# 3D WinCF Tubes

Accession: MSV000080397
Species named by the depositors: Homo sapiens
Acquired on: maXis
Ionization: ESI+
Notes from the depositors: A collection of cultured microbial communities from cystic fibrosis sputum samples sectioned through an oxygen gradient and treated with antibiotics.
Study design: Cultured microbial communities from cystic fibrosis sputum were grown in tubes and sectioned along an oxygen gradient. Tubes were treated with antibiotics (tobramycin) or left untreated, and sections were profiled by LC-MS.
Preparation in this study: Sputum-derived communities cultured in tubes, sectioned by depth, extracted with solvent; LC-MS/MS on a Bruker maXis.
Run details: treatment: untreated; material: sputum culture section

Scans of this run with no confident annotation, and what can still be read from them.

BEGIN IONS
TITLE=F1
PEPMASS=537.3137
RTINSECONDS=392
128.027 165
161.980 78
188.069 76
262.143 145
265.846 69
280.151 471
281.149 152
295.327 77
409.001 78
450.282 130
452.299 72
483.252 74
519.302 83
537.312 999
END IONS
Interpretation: Ion formula C26H46N2NaO8+; adduct and structure open. A better scan would help confirm this.
Peak assignments: 519.302 = C26H44N2NaO7+ loss of H2O | 537.312 = C26H46N2NaO8+ precursor

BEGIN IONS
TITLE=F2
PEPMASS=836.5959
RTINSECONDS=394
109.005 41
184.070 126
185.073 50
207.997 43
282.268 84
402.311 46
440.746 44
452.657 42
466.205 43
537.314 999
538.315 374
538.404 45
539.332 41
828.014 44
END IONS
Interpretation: Tentative composition C40H86NO16+. This spectrum alone may not be enough to confirm it.

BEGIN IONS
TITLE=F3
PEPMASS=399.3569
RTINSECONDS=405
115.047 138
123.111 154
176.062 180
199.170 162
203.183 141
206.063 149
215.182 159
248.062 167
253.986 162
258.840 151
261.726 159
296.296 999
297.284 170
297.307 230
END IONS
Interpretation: Tentative composition C23H47N2O3+. Some main peaks are unassigned, so the spectrum may be mixed.

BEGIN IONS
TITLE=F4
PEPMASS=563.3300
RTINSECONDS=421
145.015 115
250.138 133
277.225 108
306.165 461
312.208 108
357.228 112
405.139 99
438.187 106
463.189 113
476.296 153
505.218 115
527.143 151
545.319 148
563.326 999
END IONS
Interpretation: Precursor loses H2O to 545.319.

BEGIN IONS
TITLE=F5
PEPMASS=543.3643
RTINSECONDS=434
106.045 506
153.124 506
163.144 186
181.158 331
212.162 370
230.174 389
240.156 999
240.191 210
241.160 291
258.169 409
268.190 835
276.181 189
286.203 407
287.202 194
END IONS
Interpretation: Likely formula C28H50N2O8 ([M+H]+, ion C28H51N2O8+).
Candidates for C28H50N2O8 [M+H]+, with the chance of each: Serratamolide C, CCCCCCCCCC1CC(=O)NC(CO)C(=O)OC(CCCCCCC)CC(=O)NC(CO)C(=O)O1 (47%) | not listed (53%)
Peak assignments: 163.144 = C7H19N2O2+ | 181.158 = C12H21O+ | 230.174 = C12H24NO3+ | 258.169 = C13H24NO4+ | 268.190 = C15H26NO3+ | 276.181 = C13H26NO5+ | 287.202 = C19H27O2+

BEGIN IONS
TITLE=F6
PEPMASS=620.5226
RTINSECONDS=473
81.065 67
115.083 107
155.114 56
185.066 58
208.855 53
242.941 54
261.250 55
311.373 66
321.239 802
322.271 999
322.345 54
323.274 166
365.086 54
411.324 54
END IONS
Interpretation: Tentative composition C38H70NO5+.
Peak assignments: 321.239 = C20H33O3+ | 322.271 = C20H36NO2+ | 322.345 = C22H44N+

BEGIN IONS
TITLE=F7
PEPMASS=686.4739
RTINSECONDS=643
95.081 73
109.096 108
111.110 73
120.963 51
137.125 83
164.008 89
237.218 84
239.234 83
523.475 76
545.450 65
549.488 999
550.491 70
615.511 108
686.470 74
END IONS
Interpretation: Tentative composition C37H69NO8P+.
Peak assignments: 239.234 = C16H31O+ | 549.488 = C35H65O4+ | 686.470 = C37H69NO8P+ precursor

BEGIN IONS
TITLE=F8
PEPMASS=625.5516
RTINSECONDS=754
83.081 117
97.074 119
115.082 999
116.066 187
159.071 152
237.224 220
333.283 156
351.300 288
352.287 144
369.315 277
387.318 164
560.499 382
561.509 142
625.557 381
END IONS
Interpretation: Tentative composition C37H73N2O5+. Some main peaks are unassigned, so the spectrum may be mixed.

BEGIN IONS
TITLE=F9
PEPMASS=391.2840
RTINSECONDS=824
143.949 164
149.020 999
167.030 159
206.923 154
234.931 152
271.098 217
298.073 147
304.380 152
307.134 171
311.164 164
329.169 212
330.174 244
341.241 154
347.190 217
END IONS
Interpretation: Tentative composition C24H39O4+. Some main peaks are unassigned, so the spectrum may be mixed.
